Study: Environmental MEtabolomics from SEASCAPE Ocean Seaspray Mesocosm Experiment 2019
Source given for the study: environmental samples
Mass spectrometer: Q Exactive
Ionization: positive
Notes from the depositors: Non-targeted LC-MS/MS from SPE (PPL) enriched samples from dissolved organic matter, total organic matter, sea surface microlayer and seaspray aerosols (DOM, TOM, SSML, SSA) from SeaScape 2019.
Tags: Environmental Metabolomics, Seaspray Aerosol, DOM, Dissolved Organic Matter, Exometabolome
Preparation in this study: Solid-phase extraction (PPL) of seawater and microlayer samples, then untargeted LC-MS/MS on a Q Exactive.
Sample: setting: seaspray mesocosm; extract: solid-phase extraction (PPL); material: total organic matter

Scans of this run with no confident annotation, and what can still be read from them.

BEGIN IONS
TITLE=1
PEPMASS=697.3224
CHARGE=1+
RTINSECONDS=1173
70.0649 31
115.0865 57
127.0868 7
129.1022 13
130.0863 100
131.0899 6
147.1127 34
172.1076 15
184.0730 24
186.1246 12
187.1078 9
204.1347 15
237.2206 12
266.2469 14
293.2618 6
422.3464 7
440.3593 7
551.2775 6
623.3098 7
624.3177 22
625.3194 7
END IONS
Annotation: Small ions: 172.1076 C7H14N3O2+, 147.1127 C6H15N2O2+, 130.0863 C6H12NO2+, 129.1022 C6H13N2O+, 127.0868 C6H11N2O+, 115.0865 C5H11N2O+, 70.0649 C4H8N+. Commonly read as 70.0649 (proline immonium), though other structures fit.

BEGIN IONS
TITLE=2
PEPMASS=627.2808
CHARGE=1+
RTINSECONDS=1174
115.0864 6 C5H11N2O+
407.2228 5 C27H27N4+
451.2107 34 C27H31O6+
452.2135 12
475.2511 6
481.2229 7 C29H29N4O3+
494.2675 13
495.2771 5
496.2467 9
501.2273 6
507.2751 27
508.2772 9
533.2545 35
534.2582 14
536.2416 5
538.1902 5
538.2568 63 C32H34N4O4+•
539.2767 13 C33H37N3O4+•
539.3287 14
540.3109 6
551.2651 29 C33H35N4O4+ loss of C2H4O3
552.2685 12
565.2810 25 C34H37N4O4+ loss of CH2O3
566.2845 10
583.1766 6
583.2185 11 C32H31N4O7+ loss of C3H8
583.3106 100
584.3142 36
END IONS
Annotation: Tentative composition C35H39N4O7+. This scan alone may not settle the call. Estimated probability 0.69.

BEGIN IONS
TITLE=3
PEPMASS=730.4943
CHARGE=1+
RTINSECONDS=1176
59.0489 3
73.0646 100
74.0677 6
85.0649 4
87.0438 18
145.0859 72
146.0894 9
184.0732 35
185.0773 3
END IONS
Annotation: Small ions: 145.0859 C7H13O3+, 87.0438 C4H7O2+, 73.0646 C4H9O+.

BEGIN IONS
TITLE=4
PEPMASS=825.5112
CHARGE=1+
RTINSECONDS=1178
81.0695 4 C6H9+
83.0848 5 C6H11+
91.0539 6 C7H7+
93.0691 9 C7H9+
94.0649 18 C6H8N+
97.1006 6 C7H13+
109.1002 5 C8H13+
119.0852 5 C9H11+
121.1006 4 C9H13+
126.0542 5 C6H8NO2+
135.1163 5 C10H15+
142.0491 5 C6H8NO3+
144.0651 7 C6H10NO3+
160.0596 10 C6H10NO4+
170.0444 12 C7H8NO4+
181.1576 10
184.0732 22 C9H12O4+•
188.0554 20 C7H10NO5+
206.0656 100 C7H12NO6+
272.2368 4 C19H30N+
273.2207 5 C19H29O+
277.2524 7 C19H33O+
290.2477 42 C19H32NO+
294.2793 26 C19H36NO+
308.2592 13
370.3136 6
538.5125 5
584.5203 5
END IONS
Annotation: C44H69N6O9+; most likely C44H68N6O9 as [M+H]+. No structure assigned. Another ion of the same compound would help confirm this. Estimated probability 0.75.

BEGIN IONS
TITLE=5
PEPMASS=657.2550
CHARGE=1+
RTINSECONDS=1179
297.1239 13 C17H17N2O3+
425.1973 19 C26H25N4O2+
439.2131 46 C27H27N4O2+
440.2197 46
441.2238 10
468.2546 14 C34H32N2+•
469.1877 17 C27H25N4O4+
470.1936 17
483.2030 76 C28H27N4O4+
484.2077 39 C25H30N3O7+
510.2029 20 C30H28N3O5+
521.2185 68 C31H29N4O4+
522.2233 35 C28H32N3O7+
525.2501 62 C31H33N4O4+
526.2559 47 C31H34N4O4+•
527.2606 14
541.2090 14
553.2453 68
554.2493 28
555.2471 14
569.2589 19
570.1774 11 C35H26N2O6+•
570.2652 100
571.2687 33
579.2426 31
580.2478 20
597.2563 15
611.2722 11
END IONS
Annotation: C35H37N4O9+; most likely C35H36N4O9 as [M+H]+. No structure assigned. This scan alone may not settle the call. Estimated probability 0.89.

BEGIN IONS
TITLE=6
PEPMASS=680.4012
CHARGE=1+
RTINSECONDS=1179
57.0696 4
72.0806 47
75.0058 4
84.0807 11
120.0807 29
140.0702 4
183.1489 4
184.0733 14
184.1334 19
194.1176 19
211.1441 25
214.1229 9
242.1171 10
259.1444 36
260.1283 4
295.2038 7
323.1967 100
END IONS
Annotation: Small ions: 120.0807 C8H10N+, 84.0807 C5H10N+, 72.0806 C4H10N+. Commonly read as 120.0807 (phenylalanine immonium), though other structures fit.

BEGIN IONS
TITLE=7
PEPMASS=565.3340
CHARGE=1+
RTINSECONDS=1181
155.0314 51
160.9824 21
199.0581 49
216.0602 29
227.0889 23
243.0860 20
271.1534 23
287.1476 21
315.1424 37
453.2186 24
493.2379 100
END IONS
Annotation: Composition C29H50NaO9+; not identified further. Another ion of the same compound would help confirm this.

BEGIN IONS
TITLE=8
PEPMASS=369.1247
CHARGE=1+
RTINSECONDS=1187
153.0696 3
233.0367 4
251.0468 3
327.0782 100 C18H16O4P+ loss of C3H6
END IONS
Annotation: Tentatively 2-Isopropylphenyl diphenyl phosphate, CC(C)c1ccccc1OP(=O)(Oc1ccccc1)Oc1ccccc1 (C21H21O4P, [M+H]+). Estimated probability 0.56.
Ranked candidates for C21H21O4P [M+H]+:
- 0.56 2-Isopropylphenyl diphenyl phosphate, CC(C)c1ccccc1OP(=O)(Oc1ccccc1)Oc1ccccc1
- 0.16 diphenyl (4-propan-2-ylphenyl) phosphate, CC(C)c1ccc(OP(=O)(Oc2ccccc2)Oc2ccccc2)cc1
- 0.28 none of these

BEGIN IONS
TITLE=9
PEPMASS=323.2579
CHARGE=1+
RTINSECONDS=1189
81.0698 37 C6H9+
95.0856 67 C7H11+
105.0706 46 C8H9+
107.0854 39 C8H11+
109.1014 37 C8H13+
119.0856 52 C9H11+
133.1014 40 C10H13+
137.1327 44 C10H17+
143.0852 38 C11H11+
149.0235 47
157.1012 52 C12H13+
161.0963 47 C11H13O+
163.1472 40 C12H19+
175.1118 37 C12H15O+
181.1023 42
213.1281 43
221.1338 45
263.1801 58
273.2590 56
277.1974 41
287.9997 100
308.1566 42
END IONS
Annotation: Tentative composition C20H35O3+. Estimated probability 0.77.
Ranked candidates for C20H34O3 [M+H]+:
- 0.05 Boletinin D, C=C(CO)C(O)CCC(C)=CCCC(C)=CCCC(C)=CCO
- 0.05 Darutigenol, CC1(C(O)CO)C=C2CCC3C(C)(C)C(O)CCC3(C)C2CC1
- 0.04 Boletinin B, C=C(CCC=C(C)CCC=C(C)CO)C(O)CCC(C)=CCO
- 0.86 none of these

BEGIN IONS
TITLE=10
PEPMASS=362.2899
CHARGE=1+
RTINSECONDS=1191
87.0433 23 C4H7O2+
117.0545 100 C5H9O3+
146.1652 18
331.4022 21
343.0187 29
351.0255 29
END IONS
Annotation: Tentative composition C19H40NO5+. This scan alone may not settle the call. Estimated probability 0.79.

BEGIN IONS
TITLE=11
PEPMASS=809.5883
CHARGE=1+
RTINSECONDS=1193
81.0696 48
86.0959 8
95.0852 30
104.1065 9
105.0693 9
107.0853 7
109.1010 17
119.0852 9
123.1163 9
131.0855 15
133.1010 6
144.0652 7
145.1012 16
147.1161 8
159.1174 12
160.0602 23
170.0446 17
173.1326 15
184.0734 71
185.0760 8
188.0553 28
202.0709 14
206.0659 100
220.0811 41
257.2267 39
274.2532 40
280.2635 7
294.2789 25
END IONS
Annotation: Small ions: 173.1326 C13H17+, 170.0446 C7H8NO4+, 160.0602 C6H10NO4+, 145.1012 C11H13+, 144.0652 C6H10NO3+, 133.1010 C10H13+, 131.0855 C10H11+, 123.1163 C9H15+, 119.0852 C9H11+, 109.1010 C8H13+, 107.0853 C8H11+, 104.1065 C5H14NO+, 95.0852 C7H11+, 81.0696 C6H9+.

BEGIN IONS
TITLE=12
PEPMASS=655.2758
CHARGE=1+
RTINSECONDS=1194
465.2662 13 C32H35NO2+•
466.2729 21 C32H36NO2+
467.2917 5
492.2554 5
495.2403 33 C32H33NO4+•
496.2448 15
497.2319 8
509.2325 38
509.2792 6 C33H37N2O3+
510.2359 12
519.2394 11 C32H31N4O3+
520.2455 15
521.2348 15
522.2358 7
523.2739 10
524.2794 21 C34H38NO4+
525.2874 5
539.2451 15 C35H31N4O2+
540.2487 5
551.2679 8
552.2672 7
553.2651 4
568.1575 6
568.1972 9 C33H30NO8+ loss of C3H9N3
568.2866 100
569.2891 36
583.3124 5
595.2768 7
END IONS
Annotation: Tentative composition C36H39N4O8+. This scan alone may not settle the call. Estimated probability 0.72.

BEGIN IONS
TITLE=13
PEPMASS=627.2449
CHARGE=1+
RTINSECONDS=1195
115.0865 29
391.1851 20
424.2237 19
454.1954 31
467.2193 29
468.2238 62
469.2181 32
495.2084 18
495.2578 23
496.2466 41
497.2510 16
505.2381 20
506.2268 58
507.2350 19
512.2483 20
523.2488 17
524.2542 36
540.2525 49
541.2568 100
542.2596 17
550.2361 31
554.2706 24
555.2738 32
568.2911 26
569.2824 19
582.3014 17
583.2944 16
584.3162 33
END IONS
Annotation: Composition C34H35N4O8+; not identified further. This scan alone may not settle the call.

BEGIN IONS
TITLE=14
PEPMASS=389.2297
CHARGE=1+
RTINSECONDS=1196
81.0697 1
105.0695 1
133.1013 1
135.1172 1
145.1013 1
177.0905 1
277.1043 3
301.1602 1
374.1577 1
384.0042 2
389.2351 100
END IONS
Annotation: Small ions: 145.1013 C11H13+, 135.1172 C10H15+, 133.1013 C10H13+, 105.0695 C8H9+, 81.0697 C6H9+.

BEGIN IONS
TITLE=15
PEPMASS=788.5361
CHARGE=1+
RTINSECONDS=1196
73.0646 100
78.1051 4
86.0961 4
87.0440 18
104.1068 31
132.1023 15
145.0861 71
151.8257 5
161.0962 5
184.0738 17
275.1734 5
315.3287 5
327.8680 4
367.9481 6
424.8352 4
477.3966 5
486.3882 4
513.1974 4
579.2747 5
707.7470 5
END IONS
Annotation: Small ions: 145.0861 C7H13O3+, 104.1068 C5H14NO+, 87.0440 C4H7O2+, 73.0646 C4H9O+. Commonly read as 104.1068 (choline), though other structures fit.

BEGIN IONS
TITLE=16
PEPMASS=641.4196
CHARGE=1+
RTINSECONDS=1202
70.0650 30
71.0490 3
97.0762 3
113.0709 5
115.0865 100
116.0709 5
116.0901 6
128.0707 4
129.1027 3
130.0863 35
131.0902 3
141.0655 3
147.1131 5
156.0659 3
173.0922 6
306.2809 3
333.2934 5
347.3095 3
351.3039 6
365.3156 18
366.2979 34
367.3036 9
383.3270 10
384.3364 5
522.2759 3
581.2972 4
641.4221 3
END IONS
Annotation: Small ions: 173.0922 C7H13N2O3+, 147.1131 C6H15N2O2+, 130.0863 C6H12NO2+, 115.0865 C5H11N2O+, 70.0650 C4H8N+. Commonly read as 70.0650 (proline immonium), though other structures fit.

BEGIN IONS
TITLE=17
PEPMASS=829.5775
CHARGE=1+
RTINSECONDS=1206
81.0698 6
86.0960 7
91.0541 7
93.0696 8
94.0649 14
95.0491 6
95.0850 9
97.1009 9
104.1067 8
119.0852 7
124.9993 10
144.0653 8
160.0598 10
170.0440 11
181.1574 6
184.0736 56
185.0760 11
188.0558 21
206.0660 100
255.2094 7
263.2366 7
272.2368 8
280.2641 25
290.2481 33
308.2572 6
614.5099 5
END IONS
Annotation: Small ions: 144.0653 C6H10NO3+, 119.0852 C9H11+, 104.1067 C5H14NO+, 97.1009 C7H13+, 95.0491 C6H7O+, 94.0649 C6H8N+, 93.0696 C7H9+, 91.0541 C7H7+, 86.0960 C5H12N+, 81.0698 C6H9+.

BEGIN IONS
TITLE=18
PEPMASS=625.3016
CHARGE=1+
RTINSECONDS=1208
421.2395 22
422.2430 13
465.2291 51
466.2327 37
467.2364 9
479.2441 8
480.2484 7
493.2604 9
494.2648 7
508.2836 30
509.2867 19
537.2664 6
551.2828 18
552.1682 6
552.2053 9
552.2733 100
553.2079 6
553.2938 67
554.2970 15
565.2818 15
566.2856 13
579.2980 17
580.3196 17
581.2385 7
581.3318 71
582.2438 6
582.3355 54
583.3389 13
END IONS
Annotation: C36H41N4O6+; most likely C36H40N4O6 as [M+H]+. No structure assigned.

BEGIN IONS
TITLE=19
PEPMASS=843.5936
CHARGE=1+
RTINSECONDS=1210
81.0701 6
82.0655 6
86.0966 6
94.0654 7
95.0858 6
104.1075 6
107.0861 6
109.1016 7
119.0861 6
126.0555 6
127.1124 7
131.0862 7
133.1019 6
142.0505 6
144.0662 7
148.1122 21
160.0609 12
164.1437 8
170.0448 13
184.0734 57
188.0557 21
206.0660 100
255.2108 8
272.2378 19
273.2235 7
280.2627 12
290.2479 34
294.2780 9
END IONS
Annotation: Small ions: 170.0448 C7H8NO4+, 164.1437 C11H18N+, 148.1122 C10H14N+, 95.0858 C7H11+, 94.0654 C6H8N+, 86.0966 C5H12N+, 82.0655 C5H8N+, 81.0701 C6H9+.
